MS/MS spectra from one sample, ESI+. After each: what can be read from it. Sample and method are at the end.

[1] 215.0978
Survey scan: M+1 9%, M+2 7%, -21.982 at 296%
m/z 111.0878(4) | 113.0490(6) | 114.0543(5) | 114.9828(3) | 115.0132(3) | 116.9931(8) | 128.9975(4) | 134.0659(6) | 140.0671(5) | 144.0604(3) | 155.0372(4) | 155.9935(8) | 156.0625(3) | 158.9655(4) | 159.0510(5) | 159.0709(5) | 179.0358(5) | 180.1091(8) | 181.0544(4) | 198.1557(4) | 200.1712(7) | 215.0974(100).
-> Mass differences fit C2H5NO2 to 140.0671. tR 1.5 min. CE 15.

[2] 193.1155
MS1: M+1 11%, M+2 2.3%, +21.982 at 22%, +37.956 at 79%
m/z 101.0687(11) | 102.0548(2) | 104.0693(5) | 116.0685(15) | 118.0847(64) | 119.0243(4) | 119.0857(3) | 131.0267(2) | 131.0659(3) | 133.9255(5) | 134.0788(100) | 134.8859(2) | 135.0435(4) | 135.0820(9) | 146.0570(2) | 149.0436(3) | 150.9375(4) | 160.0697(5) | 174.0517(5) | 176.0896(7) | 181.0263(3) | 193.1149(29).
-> Mass differences fit C2H5NO2 to 118.0847. Fragments with one fitting formula: 118.0847 C5H12NO2+. tR 1.7 min. CE 13.

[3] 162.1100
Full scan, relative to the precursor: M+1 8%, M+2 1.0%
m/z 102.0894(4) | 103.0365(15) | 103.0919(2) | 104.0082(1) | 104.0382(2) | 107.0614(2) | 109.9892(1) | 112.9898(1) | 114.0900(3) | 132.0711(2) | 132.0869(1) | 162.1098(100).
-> Mass differences fit C3H9N to 103.0365, C2H4O2 to 102.0894. tR 1.7 min. CE 10.5.

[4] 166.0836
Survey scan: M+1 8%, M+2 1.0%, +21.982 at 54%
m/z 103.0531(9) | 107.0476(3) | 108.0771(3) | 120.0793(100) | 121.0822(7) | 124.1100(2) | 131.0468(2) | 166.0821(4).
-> The ion is C9H12NO2+. (p = 0.92). tR 1.3 min. CE 11.
Chance of each structure: Cinnamic acid, O=C(O)C=Cc1ccccc1 as [M+NH4]+ (30%) | Phenylalanine, NC(Cc1ccccc1)C(=O)O as [M+H]+ (8%) | none of these (62%)

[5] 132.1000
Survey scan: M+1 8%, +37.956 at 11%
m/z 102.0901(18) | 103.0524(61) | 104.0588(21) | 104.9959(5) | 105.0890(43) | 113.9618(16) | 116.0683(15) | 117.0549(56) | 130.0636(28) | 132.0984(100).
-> Mass differences fit HCN to 105.0890, CH2O to 102.0901. tR 1.5 min. CE 8.1.

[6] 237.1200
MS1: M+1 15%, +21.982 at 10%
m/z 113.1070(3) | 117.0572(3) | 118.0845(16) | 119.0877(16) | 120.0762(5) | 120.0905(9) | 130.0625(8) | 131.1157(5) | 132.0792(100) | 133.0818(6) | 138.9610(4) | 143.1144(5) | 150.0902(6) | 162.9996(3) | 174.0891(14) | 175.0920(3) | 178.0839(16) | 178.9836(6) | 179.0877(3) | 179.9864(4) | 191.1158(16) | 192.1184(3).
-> Mass differences fit CH2O2 to 191.1158. Fragments with one fitting formula: 132.0792 C9H10N+, 118.0845 C5H12NO2+. tR 1.8 min. CE 17.

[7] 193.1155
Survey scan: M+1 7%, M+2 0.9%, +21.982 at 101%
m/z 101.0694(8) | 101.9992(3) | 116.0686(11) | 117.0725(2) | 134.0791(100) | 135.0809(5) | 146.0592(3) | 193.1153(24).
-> Fragments with one fitting formula: 134.0791 C5H12NO3+, 101.0694 C4H9N2O+. tR 1.3 min. CE 13.

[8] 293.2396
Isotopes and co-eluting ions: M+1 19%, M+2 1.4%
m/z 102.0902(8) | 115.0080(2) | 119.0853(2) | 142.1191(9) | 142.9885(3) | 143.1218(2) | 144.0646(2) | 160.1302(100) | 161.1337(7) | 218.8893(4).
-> The ion is C14H33N2O4+. A better scan would help confirm this. Some main peaks are unassigned, so the spectrum may be mixed. tR 1.6 min. CE 21.

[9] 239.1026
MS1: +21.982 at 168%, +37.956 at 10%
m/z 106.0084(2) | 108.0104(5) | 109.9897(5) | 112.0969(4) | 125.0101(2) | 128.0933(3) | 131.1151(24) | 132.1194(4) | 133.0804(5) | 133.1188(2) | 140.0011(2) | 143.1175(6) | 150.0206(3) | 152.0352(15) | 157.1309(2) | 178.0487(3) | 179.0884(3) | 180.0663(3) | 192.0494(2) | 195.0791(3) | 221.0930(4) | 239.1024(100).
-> Mass differences fit H2O to 221.0930. tR 1.3 min. CE 17.

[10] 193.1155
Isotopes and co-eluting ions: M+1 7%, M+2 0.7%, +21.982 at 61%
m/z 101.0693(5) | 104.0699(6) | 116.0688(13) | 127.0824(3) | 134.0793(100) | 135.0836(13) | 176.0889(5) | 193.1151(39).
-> Fragments with one fitting formula: 134.0793 C5H12NO3+, 116.0688 C5H10NO2+. tR 1.2 min. CE 13.

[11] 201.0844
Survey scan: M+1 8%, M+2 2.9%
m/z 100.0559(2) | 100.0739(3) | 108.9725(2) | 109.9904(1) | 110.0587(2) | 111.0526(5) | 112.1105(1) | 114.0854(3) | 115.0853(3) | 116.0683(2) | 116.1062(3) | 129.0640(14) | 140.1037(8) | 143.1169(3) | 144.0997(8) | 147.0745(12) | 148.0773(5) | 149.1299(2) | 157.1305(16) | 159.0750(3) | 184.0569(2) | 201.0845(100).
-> Mass differences fit NH3 to 184.0569, C2H2O to 159.0750, C3H2O3 to 115.0853. Fragments with one fitting formula: 159.0750 C6H11N2O3+, 147.0745 C5H11N2O3+, 129.0640 C5H9N2O2+, 115.0853 C5H11N2O+. tR 1.3 min. CE 14.

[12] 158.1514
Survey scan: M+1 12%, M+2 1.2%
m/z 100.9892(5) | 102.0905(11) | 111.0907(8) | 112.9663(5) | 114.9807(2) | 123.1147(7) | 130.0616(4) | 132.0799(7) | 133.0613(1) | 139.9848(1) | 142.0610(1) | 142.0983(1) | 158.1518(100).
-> Mass differences fit H2O + NH3 to 123.1147. tR 1.8 min. CE 10.

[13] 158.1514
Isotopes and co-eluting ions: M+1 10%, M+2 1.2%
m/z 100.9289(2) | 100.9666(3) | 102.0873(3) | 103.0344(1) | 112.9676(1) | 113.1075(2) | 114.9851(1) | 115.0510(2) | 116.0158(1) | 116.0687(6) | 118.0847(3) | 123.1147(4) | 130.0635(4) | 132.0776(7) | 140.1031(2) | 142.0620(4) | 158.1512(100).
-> Mass differences fit H2O + NH3 to 123.1147. tR 1.4 min. CE 10.

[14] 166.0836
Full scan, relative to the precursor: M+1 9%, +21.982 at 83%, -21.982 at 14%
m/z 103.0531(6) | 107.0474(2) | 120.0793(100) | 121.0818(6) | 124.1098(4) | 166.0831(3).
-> The ion is C9H12NO2+. (p = 0.92). tR 1.6 min. CE 11.
Chance of each structure: Cinnamic acid, O=C(O)C=Cc1ccccc1 as [M+NH4]+ (30%) | Phenylalanine, NC(Cc1ccccc1)C(=O)O as [M+H]+ (8%) | none of these (62%)

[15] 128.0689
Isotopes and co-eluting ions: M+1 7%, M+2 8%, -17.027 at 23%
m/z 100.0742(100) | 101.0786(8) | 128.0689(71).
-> Best ion formula, uncertain: C6H10NO2+. This ion alone may not settle the call. (p = 0.81). tR 1.7 min. CE 8.

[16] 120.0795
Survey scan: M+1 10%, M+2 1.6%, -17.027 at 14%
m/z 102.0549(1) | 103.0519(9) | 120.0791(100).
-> Best ion formula, uncertain: C8H10N+. Possibly formed in the source. tR 1.6 min. CE 7.

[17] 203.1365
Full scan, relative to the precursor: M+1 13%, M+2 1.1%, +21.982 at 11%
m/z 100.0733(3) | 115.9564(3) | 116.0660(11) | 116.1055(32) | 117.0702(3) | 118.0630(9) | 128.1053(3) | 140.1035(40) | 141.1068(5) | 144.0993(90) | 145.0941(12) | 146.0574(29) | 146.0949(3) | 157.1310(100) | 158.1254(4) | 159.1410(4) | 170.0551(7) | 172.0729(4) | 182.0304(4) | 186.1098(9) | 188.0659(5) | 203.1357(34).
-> Best ion formula, uncertain: C9H19N2O3+. A better scan would help confirm this. Some main peaks are unassigned, so the spectrum may be mixed. tR 1.6 min. CE 14.

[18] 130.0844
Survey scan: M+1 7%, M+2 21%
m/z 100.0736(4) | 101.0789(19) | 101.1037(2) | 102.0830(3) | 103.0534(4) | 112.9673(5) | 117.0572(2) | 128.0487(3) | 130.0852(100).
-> Best ion formula, uncertain: C6H12NO2+. A better scan would help confirm this. tR 1.6 min. CE 8.

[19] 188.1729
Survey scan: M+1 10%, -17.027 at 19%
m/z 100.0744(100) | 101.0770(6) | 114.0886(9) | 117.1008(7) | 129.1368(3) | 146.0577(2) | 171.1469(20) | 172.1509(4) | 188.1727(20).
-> Fragments: 171.1469 C9H19N2O+, 117.1008 C5H13N2O+, 100.0744 C5H10NO+. [M+H]+ of C9H21N3O; probably N1-Acetylspermidine, CC(=O)NCCCNCCCCN or a near isomer. Class: Carboximidic acids and derivatives. (p = 0.75). tR 1.1 min. CE 13.
Chance of each structure for C9H21N3O [M+H]+: N1-Acetylspermidine, CC(=O)NCCCNCCCCN (38%) | N8-Acetylspermidine, CC(=O)NCCCCNCCCN (4%) | none of these (58%)

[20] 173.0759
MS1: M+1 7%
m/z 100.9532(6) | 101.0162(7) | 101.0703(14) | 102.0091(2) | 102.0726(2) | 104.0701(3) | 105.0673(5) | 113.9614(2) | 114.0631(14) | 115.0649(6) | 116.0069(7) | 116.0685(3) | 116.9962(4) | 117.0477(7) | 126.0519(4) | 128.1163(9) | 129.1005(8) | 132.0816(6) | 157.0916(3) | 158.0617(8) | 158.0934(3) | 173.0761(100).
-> Fragments with one fitting formula: 104.0701 C4H10NO2+. tR 1.4 min. CE 11.

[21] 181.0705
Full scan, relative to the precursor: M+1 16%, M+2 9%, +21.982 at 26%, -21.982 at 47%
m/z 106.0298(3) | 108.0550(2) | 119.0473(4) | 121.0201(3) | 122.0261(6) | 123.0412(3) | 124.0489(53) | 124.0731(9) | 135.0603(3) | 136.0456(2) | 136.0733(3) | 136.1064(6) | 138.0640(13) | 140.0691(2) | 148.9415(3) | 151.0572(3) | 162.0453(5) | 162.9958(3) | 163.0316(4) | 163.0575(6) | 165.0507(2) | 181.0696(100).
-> Assigned ions: 124.0489 C5H6N3O+, 108.0550 C5H6N3+. C7H9N4O2+; most likely C7H8N4O2 as [M+H]+. No structure assigned. (p = 0.90). tR 1.7 min. CE 12.
Chance of each structure for C7H8N4O2 [M+H]+: Paraxanthine, Cn1c(O)nc2ncn(C)c2c1=O (26%) | Theophylline, Cn1c(=O)c2[nH]cnc2n(C)c1=O (16%) | Cn1c2ncnc-2c(O)n(C)c1=O (13%) | 3,9-dimethylpurine-2,6-dione, Cn1cnc2c(=O)[nH]c(=O)n(C)c21 (8%) | none of these (37%)

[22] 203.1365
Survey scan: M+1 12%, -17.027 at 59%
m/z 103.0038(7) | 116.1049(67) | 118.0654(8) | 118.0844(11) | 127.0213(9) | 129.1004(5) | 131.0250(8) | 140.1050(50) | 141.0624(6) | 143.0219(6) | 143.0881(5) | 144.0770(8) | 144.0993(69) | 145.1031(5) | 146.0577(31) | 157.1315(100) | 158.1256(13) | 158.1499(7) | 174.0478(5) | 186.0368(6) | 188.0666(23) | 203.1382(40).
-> Best ion formula, uncertain: C9H19N2O3+. A better scan would help confirm this. Some main peaks are unassigned, so the spectrum may be mixed. tR 1.8 min. CE 14.

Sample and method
Organism: Homo sapiens
MS platform: Agilent 6550 QTOF
Material: follicular fluid
Method: RPLC positive mode
This injection: sample source: Follicular fluid; fertility status: Control
Data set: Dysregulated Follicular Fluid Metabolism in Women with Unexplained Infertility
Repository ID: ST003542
